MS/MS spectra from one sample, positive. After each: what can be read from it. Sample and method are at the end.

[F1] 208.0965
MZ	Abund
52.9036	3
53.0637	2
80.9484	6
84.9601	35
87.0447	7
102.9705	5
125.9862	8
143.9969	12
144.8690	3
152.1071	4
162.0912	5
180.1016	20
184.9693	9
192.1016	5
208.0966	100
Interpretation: Ion formula probably C11H14NO3+. A better scan would help confirm this. Retention time: 0.5 min.

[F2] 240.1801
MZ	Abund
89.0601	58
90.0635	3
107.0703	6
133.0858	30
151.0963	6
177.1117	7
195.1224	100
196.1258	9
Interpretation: Likely 3,6,9,12-Tetraoxatetradecan-1-ol, CCOCCOCCOCCOCCO (C10H22O5, [M+NH4]+). Class: Organooxygen compounds. Retention time: 0.5 min.
Assigned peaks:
m/z 89.0601 C4H9O2+
m/z 107.0703 C4H11O3+ (piece *OCCOCCO)
m/z 151.0963 C6H15O4+ (piece *OCCOCCOCCO)
m/z 177.1117 C8H17O4+
m/z 195.1224 C8H19O5+
Ranked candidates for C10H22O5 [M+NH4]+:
3,6,9,12-Tetraoxatetradecan-1-ol, CCOCCOCCOCCOCCO (73%)
none of these (27%)

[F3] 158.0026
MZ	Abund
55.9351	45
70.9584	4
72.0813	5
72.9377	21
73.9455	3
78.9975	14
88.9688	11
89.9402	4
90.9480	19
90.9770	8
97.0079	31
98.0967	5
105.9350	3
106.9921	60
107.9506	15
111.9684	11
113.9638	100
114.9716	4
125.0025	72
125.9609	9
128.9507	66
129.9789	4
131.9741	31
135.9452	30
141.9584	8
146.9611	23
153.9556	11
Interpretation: Likely inorganic or metal-containing ion. A better scan would help confirm this. Retention time: 0.5 min.

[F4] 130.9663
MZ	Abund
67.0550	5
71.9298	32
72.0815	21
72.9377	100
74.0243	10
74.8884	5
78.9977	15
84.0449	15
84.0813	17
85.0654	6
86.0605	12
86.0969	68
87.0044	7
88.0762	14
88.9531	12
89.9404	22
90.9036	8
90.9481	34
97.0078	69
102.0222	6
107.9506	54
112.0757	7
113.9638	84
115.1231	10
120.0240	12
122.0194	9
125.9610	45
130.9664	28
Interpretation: Reads as iron adduct ion (FeC2H5NO2+). Retention time: 0.6 min.

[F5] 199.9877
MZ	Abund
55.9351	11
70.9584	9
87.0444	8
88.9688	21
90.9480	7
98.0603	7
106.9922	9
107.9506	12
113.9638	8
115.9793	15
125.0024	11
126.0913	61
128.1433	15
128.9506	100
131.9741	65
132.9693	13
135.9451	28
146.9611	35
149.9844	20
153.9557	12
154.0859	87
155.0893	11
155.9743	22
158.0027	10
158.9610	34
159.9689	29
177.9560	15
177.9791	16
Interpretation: Likely inorganic or metal-containing ion. Retention time: 0.6 min.

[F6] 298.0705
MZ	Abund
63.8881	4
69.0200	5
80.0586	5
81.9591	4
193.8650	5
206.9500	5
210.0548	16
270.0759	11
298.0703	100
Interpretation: Ion formula probably C16H12NO5+. Retention time: 0.6 min.
Assigned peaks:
m/z 210.0548 C13H8NO2+
m/z 270.0759 C15H12NO4+
m/z 298.0703 precursor
Ranked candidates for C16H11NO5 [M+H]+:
COC(=O)c1cncc(C=C2Oc3cc(O)ccc3C2=O)c1 (26%)
COC(=O)c1ccc(C=C2N=C(c3ccco3)OC2=O)cc1 (4%)
none of these (70%)

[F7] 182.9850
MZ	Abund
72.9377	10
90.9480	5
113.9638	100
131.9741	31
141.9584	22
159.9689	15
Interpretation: Likely inorganic or metal-containing ion. Retention time: 0.6 min.

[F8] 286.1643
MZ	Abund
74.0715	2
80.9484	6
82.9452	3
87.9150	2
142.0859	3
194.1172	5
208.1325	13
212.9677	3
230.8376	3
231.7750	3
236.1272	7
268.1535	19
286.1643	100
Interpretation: Ion formula probably C14H24NO5+. Retention time: 0.6 min.
Assigned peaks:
m/z 142.0859 C7H12NO2+
m/z 194.1172 C11H16NO2+
m/z 208.1325 C12H18NO2+
m/z 268.1535 C14H22NO4+
m/z 286.1643 precursor

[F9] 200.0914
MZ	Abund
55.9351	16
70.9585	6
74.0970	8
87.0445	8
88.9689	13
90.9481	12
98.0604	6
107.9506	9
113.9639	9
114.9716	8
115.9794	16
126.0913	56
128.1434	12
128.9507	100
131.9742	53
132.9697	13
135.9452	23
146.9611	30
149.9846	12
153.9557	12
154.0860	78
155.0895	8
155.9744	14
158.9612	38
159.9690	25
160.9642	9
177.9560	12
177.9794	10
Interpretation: Ion formula probably C9H14NO4+. A better scan would help confirm this. Some main peaks are unassigned, so the spectrum may be mixed. Retention time: 0.6 min.

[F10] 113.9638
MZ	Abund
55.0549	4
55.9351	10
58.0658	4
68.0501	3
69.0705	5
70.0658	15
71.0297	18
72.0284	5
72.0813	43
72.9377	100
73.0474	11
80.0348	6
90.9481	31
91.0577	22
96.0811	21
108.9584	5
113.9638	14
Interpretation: Reads as iron adduct ion (FeC2H4NO+). Retention time: 0.6 min.

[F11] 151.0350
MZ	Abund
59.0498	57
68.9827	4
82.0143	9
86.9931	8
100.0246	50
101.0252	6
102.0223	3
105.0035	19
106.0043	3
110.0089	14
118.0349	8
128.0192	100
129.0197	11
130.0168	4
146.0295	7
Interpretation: Reads as magnesium adduct ion (MgC5H7N2O2+). A better scan would help confirm this. Retention time: 0.6 min.

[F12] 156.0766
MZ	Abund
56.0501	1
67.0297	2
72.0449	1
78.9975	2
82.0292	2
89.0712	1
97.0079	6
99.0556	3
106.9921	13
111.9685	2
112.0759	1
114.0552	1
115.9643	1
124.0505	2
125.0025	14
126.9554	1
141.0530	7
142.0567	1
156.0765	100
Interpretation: Likely formula C6H9N3O2 ([M+H]+, ion C6H10N3O2+). Retention time: 0.6 min.

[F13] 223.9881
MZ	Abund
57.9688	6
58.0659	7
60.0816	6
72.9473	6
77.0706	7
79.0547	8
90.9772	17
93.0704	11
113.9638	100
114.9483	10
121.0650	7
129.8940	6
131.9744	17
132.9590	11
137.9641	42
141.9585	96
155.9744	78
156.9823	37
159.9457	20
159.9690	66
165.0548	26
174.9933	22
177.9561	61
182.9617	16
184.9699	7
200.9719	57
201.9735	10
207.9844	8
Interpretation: Likely inorganic or metal-containing ion. Retention time: 0.7 min.

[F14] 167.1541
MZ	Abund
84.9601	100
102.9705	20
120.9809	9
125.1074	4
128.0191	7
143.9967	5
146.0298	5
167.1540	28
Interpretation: Ion formula probably C10H19N2+. This spectrum alone may not be enough to confirm it. Some main peaks are unassigned, so the spectrum may be mixed. Retention time: 0.7 min.

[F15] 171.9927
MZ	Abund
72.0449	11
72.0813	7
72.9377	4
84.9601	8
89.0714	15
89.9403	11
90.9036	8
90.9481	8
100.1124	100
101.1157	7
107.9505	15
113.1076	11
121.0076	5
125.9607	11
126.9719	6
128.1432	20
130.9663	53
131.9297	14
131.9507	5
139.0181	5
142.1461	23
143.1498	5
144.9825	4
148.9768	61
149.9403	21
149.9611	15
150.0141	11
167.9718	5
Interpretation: Likely inorganic or metal-containing ion. Retention time: 0.7 min.

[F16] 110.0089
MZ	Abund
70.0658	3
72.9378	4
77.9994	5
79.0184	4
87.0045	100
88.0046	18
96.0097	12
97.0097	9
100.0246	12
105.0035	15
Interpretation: Reads as magnesium adduct ion (MgC3H4NO2+). Retention time: 0.7 min.

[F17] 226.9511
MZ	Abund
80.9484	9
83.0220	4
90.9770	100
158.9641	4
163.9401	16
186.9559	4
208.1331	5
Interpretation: Likely inorganic or metal-containing ion. Retention time: 0.7 min.

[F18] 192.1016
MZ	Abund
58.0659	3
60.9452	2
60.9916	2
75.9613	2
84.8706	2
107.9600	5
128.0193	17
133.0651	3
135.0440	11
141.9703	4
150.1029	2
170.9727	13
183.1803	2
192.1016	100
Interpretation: Ion formula probably C11H14NO2+. A better scan would help confirm this. Retention time: 0.8 min.

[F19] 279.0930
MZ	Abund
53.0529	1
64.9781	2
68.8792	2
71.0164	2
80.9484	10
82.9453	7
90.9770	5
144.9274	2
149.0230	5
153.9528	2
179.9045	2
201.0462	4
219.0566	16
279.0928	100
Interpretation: Composition C18H16OP+; not identified further. A better scan would help confirm this. Retention time: 0.8 min.

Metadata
Instrument: Q Exactive
Run type: pooled QC
Study: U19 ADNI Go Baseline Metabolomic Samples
